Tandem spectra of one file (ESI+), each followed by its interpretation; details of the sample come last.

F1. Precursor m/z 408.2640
66.0205 5
69.0596 5
82.0121 5
91.8768 7
140.1199 5
161.0707 37 C9H9N2O+
162.0789 7
272.8987 6
356.1354 7
376.2373 61 C24H30N3O+ (CH4O lost)
391.2362 7 C25H31N2O2+ (NH3 lost)
403.7673 6
408.2643 100 C25H34N3O2+ (precursor)
Call: Likely formula C25H33N3O2 ([M+H]+, ion C25H34N3O2+). RT = 71.4 min

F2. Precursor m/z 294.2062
144.8294 6
164.1070 9 C10H14NO+
178.1216 18 C11H16NO+
206.1896 10 C14H24N+ (C3H4O3 lost)
230.9963 5
234.1841 100 C15H24NO+ (C2H4O2 lost)
234.2059 7
259.1673 9 C17H23O2+ (H2O + NH3 lost)
289.8004 7
Call: Likely formula C17H27NO3 ([M+H]+, ion C17H28NO3+). RT = 71.4 min

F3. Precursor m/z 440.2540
175.0859 62 C10H11N2O+
177.0665 17 C9H9N2O2+
193.0969 7 C10H13N2O2+
205.0609 10 C10H9N2O3+
207.0759 7 C10H11N2O3+
248.1649 22 C15H22NO2+
271.1807 13 C17H23N2O+
288.1906 7 C13H26N3O4+
363.2064 30 C23H27N2O2+ (C2H7NO2 lost)
373.1930 12 C24H25N2O2+ (CH9NO2 lost)
380.2325 100 C23H30N3O2+ (C2H4O2 lost)
390.2169 16 C24H28N3O2+ (CH6O2 lost)
391.1991 29 C24H27N2O3+ (CH7NO lost)
406.2499 8
407.2565 77
408.2270 41 C24H30N3O3+ (CH4O lost)
422.2452 42 C25H32N3O3+ (H2O lost)
440.2531 35 C25H34N3O4+ (precursor)
Call: Likely formula C25H33N3O4 ([M+H]+, ion C25H34N3O4+). RT = 71.4 min

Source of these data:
Sample origin: Streptomyces coelicolor
Mass spectrometer: Diones UltiMate 3000
Preparation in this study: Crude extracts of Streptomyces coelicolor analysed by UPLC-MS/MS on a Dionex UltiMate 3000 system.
Dataset: Streptomyces data August 2019
